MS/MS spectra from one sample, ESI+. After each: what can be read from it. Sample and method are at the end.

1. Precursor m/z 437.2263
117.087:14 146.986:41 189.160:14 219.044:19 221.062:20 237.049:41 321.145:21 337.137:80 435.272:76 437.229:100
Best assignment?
[M+Na]+ of C18H39O8P; probably bis(2-butoxyethyl) 2-(3-hydroxybutoxy)ethyl phosphate, CCCCOCCOP(=O)(OCCOCCCC)OCCOCCC(C)O or a near isomer. Retention time: 5.0 min.

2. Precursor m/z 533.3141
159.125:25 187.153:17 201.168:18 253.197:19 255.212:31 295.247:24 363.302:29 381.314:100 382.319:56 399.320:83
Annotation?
The ion is C27H49O8S+. Much of the strong signal is not assigned to this ion. Retention time: 5.0 min.

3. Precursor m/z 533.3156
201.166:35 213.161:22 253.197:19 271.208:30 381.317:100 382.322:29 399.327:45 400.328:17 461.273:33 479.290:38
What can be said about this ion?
[M+H]+ of C27H48O8S; a weak lead is CC(CCCC(C)(O)COS(=O)(=O)O)C1CCC2C3C(O)CC4CC(O)CCC4(C)C3CC(O)C12C or something close to it. Likely class: Steroids and steroid derivatives. Confidence 0.58. Retention time: 5.1 min.
Assigned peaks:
m/z 201.166 C12H25S+
m/z 271.208 C16H31OS+
m/z 381.317 C24H45OS+
m/z 399.327 C24H47O2S+
m/z 461.273 C27H41O4S+ loss of H8O4

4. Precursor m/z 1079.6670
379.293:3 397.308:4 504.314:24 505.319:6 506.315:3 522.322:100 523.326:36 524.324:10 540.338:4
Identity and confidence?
Ion formula probably C58H99N2O12S2+. This ion alone may not settle the call. Much of the strong signal is not assigned to this ion. Retention time: 5.1 min.

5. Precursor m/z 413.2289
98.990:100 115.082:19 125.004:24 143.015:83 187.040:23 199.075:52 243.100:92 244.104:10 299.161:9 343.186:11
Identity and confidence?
Ion formula probably C18H38O8P+. Much of the strong signal is not assigned to this ion. Retention time: 5.2 min.

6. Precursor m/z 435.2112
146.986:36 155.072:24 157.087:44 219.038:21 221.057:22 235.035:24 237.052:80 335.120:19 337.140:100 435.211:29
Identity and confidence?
Ion formula probably C18H37NaO8P+. Confidence 0.59. Retention time: 5.3 min.
Assigned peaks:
m/z 157.087 C8H13O3+
m/z 219.038 C6H13NaO5P+
m/z 335.120 C12H25NaO7P+
m/z 435.211 C18H37NaO8P+ (precursor)
Chance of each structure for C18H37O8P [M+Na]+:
0.20 bis(2-butoxyethyl) 2-(4-oxobutoxy)ethyl phosphate, CCCCOCCOP(=O)(OCCOCCCC)OCCOCCCC=O
0.80 not listed

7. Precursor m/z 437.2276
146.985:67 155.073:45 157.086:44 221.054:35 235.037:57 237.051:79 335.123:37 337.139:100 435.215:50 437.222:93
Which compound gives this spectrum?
No annotation. Retention time: 5.3 min.

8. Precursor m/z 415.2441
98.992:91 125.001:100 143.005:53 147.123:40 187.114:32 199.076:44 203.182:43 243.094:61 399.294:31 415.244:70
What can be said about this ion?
Ion formula probably C18H40O8P+. This ion alone may not settle the call. Retention time: 5.3 min.

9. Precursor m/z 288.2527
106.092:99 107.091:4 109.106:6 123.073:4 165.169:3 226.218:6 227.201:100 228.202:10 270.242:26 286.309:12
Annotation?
[M+H]+ of C16H33NO3; probably Lauryl diethanolamide, CCCCCCCCCCCC(=O)N(CCO)CCO or a near isomer. Likely class: Fatty Acyls. Confidence 0.88. Retention time: 5.4 min.
Assigned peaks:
m/z 226.218 C14H28NO+ loss of C2H6O2
m/z 227.201 C14H27O2+ loss of C2H7NO
m/z 270.242 C16H32NO2+ loss of H2O
Chance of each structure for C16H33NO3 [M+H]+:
0.39 Lauryl diethanolamide, CCCCCCCCCCCC(=O)N(CCO)CCO
0.61 not listed

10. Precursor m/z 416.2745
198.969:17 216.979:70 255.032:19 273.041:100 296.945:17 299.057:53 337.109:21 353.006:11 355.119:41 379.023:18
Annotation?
Ion formula probably C18H43NO7P+. This ion alone may not settle the call. Much of the strong signal is not assigned to this ion. Retention time: 6.2 min.

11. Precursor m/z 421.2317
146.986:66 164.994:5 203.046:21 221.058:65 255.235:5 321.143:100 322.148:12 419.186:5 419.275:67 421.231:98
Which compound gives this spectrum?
[M+Na]+ of C18H39O7P; best candidate, uncertain: Tri(butoxyethyl)phosphate, CCCCOCCOP(=O)(OCCOCCCC)OCCOCCCC. Retention time: 6.9 min.

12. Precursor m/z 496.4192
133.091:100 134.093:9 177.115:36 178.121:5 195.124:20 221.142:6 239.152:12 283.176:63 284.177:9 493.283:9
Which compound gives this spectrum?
The ion is C26H58NO7+. Confidence 0.96. Retention time: 7.2 min.
Assigned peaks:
m/z 195.124 C8H19O5+
m/z 283.176 C12H27O7+

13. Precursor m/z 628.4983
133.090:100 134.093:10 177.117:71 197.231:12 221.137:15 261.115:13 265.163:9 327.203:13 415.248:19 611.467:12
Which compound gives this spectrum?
Ion formula probably C32H70NO10+. This scan alone may not settle the call. Much of the strong signal is not assigned to this ion. Retention time: 7.2 min.

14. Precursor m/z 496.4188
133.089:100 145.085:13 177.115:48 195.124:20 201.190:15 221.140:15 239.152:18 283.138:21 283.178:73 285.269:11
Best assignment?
Ion formula probably C26H58NO7+. This scan alone may not settle the call. Confidence 0.73. Retention time: 7.2 min.
Assigned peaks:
m/z 145.085 C7H13O3+
m/z 195.124 C8H19O5+

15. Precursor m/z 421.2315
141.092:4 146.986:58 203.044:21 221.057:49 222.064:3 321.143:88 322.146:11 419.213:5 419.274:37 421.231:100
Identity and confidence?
C18H39NaO7P+; most likely C18H39O7P as [M+Na]+. No structure assigned. Retention time: 7.4 min.

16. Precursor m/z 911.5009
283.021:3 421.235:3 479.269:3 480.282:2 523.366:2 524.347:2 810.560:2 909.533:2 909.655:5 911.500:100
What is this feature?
Ion formula probably C50H80KO10S+. This ion alone may not settle the call. Confidence 0.70. Retention time: 7.7 min.

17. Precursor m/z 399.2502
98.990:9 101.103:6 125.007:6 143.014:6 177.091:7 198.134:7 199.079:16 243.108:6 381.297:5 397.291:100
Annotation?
Ion formula probably C18H40O7P+. Much of the strong signal is not assigned to this ion. Retention time: 7.7 min.

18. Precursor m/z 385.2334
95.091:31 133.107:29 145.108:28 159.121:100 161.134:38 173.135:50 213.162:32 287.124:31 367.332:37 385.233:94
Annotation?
Not annotated. Retention time: 7.8 min.

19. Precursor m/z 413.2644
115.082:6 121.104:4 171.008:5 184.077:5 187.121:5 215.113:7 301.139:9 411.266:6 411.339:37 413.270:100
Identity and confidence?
The ion is C24H38NaO4+. This scan alone may not settle the call. Retention time: 8.1 min.

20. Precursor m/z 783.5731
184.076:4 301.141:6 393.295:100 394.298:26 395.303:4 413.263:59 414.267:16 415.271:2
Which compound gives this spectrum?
Ion formula probably C44H81NO8P+. What was isolated is the M+1 isotope of that ion. Confidence 0.73. Retention time: 8.2 min.

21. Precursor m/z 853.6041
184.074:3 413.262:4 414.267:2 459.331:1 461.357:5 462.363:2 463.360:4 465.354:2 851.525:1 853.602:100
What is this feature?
Ion formula probably C47H86N2O9P+. Retention time: 8.3 min.

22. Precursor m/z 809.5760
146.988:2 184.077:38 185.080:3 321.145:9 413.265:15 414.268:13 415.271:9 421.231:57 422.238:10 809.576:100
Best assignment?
Ion formula probably C45H82N2O8P+. This scan alone may not settle the call. Confidence 0.82. Retention time: 8.3 min.
Assigned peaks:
m/z 184.077 C12H10NO+
m/z 809.576 C45H82N2O8P+ (precursor)

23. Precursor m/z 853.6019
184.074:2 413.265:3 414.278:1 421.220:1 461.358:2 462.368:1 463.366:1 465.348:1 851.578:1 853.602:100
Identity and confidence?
Ion formula probably C47H86N2O9P+. Retention time: 8.3 min.

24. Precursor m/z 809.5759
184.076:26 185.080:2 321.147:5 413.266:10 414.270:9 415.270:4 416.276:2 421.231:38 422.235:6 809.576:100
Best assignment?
C45H82N2O8P+; most likely C45H81N2O8P as [M+H]+. No structure assigned. This scan alone may not settle the call. Confidence 0.71. Retention time: 8.3 min.
Assigned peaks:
m/z 184.076 C12H10NO+
m/z 809.576 C45H82N2O8P+ (precursor)

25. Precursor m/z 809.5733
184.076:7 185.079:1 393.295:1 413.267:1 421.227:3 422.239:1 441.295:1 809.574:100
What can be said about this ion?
C45H82N2O8P+; most likely C45H81N2O8P as [M+H]+. No structure assigned. This scan alone may not settle the call. Confidence 0.71. Retention time: 8.4 min.
Assigned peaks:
m/z 184.076 C12H10NO+
m/z 809.574 C45H82N2O8P+ (precursor)

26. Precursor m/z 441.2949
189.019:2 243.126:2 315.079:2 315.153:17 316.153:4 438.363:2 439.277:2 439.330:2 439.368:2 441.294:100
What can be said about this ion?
C26H42NaO4+; most likely C26H42O4 as [M+Na]+. No structure assigned. Likely class: Benzene and substituted derivatives. This scan alone may not settle the call. Confidence 0.72. Retention time: 8.5 min.
Assigned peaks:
m/z 315.153 C17H24NaO4+
m/z 441.294 C26H42NaO4+ (precursor)
Chance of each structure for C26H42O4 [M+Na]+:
0.33 Diisononyl phthalate, CC(C)CCCCCCOC(=O)c1ccccc1C(=O)OCCCCCCC(C)C
0.04 bis(4,6-dimethylheptyl) benzene-1,2-dicarboxylate, CC(C)CC(C)CCCOC(=O)c1ccccc1C(=O)OCCCC(C)CC(C)C
0.03 Bis(3,5,5-trimethylhexyl) phthalate, CC(CCOC(=O)c1ccccc1C(=O)OCCC(C)CC(C)(C)C)CC(C)(C)C
0.60 not listed

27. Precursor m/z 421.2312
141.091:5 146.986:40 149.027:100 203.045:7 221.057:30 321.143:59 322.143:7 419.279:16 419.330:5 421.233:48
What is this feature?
The ion is C18H39NaO7P+. Much of the strong signal is not assigned to this ion. Retention time: 8.5 min.

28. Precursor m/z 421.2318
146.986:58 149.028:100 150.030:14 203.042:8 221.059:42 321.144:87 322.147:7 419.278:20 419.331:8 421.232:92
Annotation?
The ion is C18H39NaO7P+. Retention time: 8.5 min.

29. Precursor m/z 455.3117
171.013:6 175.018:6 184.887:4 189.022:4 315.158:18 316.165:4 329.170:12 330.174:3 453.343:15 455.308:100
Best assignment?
Not annotated. Retention time: 8.6 min.

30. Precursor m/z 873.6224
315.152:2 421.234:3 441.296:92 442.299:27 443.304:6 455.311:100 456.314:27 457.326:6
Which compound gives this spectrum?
Ion formula probably C47H92KN2NaO6P+. This ion alone may not settle the call. Retention time: 8.6 min.

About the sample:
Source given for the study: animalia
MS platform: maXis
Preparation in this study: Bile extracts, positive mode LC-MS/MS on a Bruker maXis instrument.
Method: positive mode LC-MS/MS, maXis
Material: bile
Study: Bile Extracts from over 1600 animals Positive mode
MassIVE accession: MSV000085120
